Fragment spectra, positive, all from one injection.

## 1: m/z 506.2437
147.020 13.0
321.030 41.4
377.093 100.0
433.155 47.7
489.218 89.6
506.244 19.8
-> C23H42NO7P2+; most likely C23H38O7P2 as [M+NH4]+. No structure assigned. Estimated probability 0.81. Retention time: 2.2 min.
Peaks:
  506.244 precursor
  489.218 C23H39O7P2+ loss of NH3
  433.155 C19H31O7P2+ loss of C4H11N
  377.093 C15H23O7P2+
  321.030 C11H15O7P2+
  147.020 C5H8O3P+
Candidates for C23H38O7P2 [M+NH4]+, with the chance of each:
  CC(C)(C)c1cc(C(C)(C)C)c(OP2OCC3(CO2)COP(=O)(O)OC3)c(C(C)(C)C)c1 (in silico): 0.18
  none of these: 0.82

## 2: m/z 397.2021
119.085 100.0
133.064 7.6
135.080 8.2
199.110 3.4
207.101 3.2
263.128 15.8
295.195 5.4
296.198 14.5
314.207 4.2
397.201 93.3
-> Composition C24H29O5+; not identified further. Estimated probability 0.94. Retention time: 2.2 min.
Peaks:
  397.201 precursor
  263.128 C15H19O4+
  135.080 C9H11O+
  133.064 C9H9O+
  119.085 C9H11+
Candidates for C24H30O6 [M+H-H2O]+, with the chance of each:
  Dimethyldibenzylidene sorbitol, Cc1ccc(C2OC3COC(c4ccc(C)c(C)c4)OC3C(C(O)CO)O2)cc1C: 0.21
  Cc1ccc(C)c(C2OC3COC(c4cc(C)ccc4C)OC3C(C(O)CO)O2)c1: 0.04
  none of these: 0.75

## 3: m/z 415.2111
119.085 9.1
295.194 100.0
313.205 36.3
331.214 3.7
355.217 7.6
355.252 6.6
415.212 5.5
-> Tentative composition C24H31O6+. Another ion of the same compound would help confirm this. Some main peaks are unassigned, so the spectrum may be mixed. Retention time: 2.2 min.

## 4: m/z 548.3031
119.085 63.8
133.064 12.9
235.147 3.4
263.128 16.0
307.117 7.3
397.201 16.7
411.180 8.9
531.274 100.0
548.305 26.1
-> C33H42NO6+; most likely C33H38O6 as [M+NH4]+. No structure assigned. Estimated probability 0.90. Retention time: 2.2 min.
Peaks:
  548.305 precursor
  531.274 C33H39O6+ loss of NH3
  411.180 C24H27O6+
  397.201 C24H29O5+
  307.117 C16H19O6+
  263.128 C15H19O4+
  133.064 C9H9O+
  119.085 C9H11+

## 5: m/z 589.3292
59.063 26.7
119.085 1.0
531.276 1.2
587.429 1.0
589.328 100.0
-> Tentative composition C35H45N2O6+. Another ion of the same compound would help confirm this. Retention time: 2.2 min.

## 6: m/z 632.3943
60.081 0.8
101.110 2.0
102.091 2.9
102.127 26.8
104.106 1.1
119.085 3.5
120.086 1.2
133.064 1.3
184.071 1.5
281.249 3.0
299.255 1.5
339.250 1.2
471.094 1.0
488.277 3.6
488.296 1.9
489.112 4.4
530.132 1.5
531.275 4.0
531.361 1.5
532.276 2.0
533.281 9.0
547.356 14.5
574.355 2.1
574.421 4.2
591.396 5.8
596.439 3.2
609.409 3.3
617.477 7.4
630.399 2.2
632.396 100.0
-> Small ions: 119.085 C9H11+, 102.127 C6H16N+. No confident formula. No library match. Retention time: 2.2 min.

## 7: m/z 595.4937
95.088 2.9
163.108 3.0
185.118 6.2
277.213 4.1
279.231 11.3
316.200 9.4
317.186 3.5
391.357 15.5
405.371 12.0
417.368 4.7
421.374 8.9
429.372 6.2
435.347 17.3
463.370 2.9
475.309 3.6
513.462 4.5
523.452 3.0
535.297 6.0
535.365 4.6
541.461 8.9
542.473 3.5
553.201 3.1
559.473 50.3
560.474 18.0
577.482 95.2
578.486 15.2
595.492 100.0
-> C36H67O6+; most likely C36H66O6 as [M+H]+. No structure assigned. Estimated probability 0.85. Retention time: 2.3 min.
Peaks:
  595.492 precursor
  577.482 C36H65O5+ loss of H2O
  559.473 C36H63O4+ loss of 2 H2O
  541.461 C36H61O3+ loss of 3 H2O
  513.462 C35H61O2+ loss of CH6O4
  435.347 C27H47O4+
  405.371 C27H49O2+
  391.357 C26H47O2+
  279.231 C18H31O2+
  185.118 C10H17O3+

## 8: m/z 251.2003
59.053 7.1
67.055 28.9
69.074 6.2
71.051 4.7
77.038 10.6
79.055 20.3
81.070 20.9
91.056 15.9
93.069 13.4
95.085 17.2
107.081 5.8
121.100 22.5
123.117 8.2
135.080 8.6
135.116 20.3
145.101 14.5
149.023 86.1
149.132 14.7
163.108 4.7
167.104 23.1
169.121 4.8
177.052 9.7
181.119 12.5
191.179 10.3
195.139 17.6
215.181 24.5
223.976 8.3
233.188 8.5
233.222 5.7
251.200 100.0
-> Composition C16H27O2+; not identified further. Retention time: 2.3 min.

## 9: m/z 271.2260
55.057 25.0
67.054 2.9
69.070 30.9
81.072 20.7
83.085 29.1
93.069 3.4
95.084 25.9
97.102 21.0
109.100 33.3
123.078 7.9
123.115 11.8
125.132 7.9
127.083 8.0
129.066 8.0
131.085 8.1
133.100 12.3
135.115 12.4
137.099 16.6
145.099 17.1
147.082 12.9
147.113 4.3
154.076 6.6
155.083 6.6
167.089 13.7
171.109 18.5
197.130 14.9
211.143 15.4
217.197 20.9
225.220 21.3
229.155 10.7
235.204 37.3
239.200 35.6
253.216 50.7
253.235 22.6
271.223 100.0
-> Neutral losses: 2 H2O to 235.204, CH2O2 to 225.220. Ranked ion formulas (unconfirmed): C16H31O3+ (score 0.86, explains 52%). Under C16H31O3+: main product ions: 253.216 C16H29O2+, 239.200 C15H27O2+, 235.204 C16H27O+, 225.220 C15H29O+, 133.100 C10H13+, 131.085 C10H11+, 125.132 C9H17+, 109.100 C8H13+, 97.102 C7H13+, 95.084 C7H11+, 93.069 C7H9+, 83.085 C6H11+, 69.070 C5H9+, 67.054 C5H7+. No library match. Retention time: 2.3 min.

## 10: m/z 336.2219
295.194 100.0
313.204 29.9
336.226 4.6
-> Ranked ion formulas (unconfirmed): C16H34NO4S+ (score 0.23, explains 44%). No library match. Retention time: 2.3 min.

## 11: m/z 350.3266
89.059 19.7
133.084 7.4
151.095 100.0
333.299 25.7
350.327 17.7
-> Tentatively 2-[2-(2-tridecoxyethoxy)ethoxy]ethanol, CCCCCCCCCCCCCOCCOCCOCCO or a related isomer (C19H40O4, [M+NH4]+). Estimated probability 0.51. Retention time: 2.3 min.
Peaks:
  350.327 precursor
  333.299 C19H41O4+ loss of NH3
  151.095 C6H15O4+
Candidates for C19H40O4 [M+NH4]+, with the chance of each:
  2-[2-(2-tridecoxyethoxy)ethoxy]ethanol, CCCCCCCCCCCCCOCCOCCOCCO: 0.51
  none of these: 0.49

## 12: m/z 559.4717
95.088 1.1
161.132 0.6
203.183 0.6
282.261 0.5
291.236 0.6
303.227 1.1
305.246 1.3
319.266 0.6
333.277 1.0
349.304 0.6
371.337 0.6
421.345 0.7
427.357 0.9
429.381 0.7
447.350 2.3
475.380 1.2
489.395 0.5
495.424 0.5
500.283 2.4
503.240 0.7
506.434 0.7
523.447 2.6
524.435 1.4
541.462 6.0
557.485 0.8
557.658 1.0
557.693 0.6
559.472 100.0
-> Neutral losses: 2 H2O to 523.447. Small ions: 161.132 C12H17+. No confident formula. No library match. Retention time: 2.3 min.

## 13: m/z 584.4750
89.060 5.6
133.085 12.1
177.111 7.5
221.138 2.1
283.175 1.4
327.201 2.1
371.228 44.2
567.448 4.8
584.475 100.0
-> C30H66NO9+; most likely C30H62O9 as [M+NH4]+. No structure assigned. Estimated probability 0.81. Retention time: 2.3 min.
Peaks:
  584.475 precursor
  567.448 C30H63O9+ loss of NH3
  371.228 C16H35O9+
  327.201 C14H31O8+
  221.138 C10H21O5+
  177.111 C8H17O4+
  133.085 C6H13O3+
  89.060 C4H9O2+
Candidates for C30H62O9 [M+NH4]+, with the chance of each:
  CCCCCCCCCCCCCCOCCOCCOCCOCCOCCOCCOCCOCCO: 0.43
  CCCCCCCCCCCCC(C)OCCOCCOCCOCCOCCOCCOCCOCCO (in silico): 0.05
  none of these: 0.52

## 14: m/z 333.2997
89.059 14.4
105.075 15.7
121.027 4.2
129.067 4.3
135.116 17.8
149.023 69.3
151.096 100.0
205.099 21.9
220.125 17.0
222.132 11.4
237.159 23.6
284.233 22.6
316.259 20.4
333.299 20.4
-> Tentative composition C19H41O4+. A better scan would help confirm this. Retention time: 2.3 min.

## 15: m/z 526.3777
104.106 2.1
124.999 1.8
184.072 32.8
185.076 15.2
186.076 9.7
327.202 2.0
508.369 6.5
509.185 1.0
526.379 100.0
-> Tentative composition C26H55NO7P+. What was isolated is the M+2 isotope of that ion. Estimated probability 0.74. Retention time: 2.3 min.

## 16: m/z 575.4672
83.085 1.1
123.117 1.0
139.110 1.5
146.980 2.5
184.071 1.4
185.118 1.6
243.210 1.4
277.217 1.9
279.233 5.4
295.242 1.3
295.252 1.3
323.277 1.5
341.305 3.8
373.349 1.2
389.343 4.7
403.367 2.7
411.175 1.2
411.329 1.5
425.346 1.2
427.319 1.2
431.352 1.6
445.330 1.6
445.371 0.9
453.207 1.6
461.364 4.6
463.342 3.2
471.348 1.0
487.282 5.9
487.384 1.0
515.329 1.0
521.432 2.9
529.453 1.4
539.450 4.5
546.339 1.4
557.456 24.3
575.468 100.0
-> Tentative composition C36H63O5+. Estimated probability 0.80. Retention time: 2.3 min.
Peaks:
  575.468 precursor
  557.456 C36H61O4+ loss of H2O
  521.432 C36H57O2+ loss of 3 H2O
  463.342 C28H47O5+
  461.364 C29H49O4+
  445.330 C28H45O4+
  431.352 C28H47O3+
  389.343 C26H45O2+
  341.305 C21H41O3+
  295.242 C22H31+
  277.217 C18H29O2+
  243.210 C18H27+
  185.118 C10H17O3+
  123.117 C9H15+
  83.085 C6H11+

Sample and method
This injection: run type: pooled QC
Title: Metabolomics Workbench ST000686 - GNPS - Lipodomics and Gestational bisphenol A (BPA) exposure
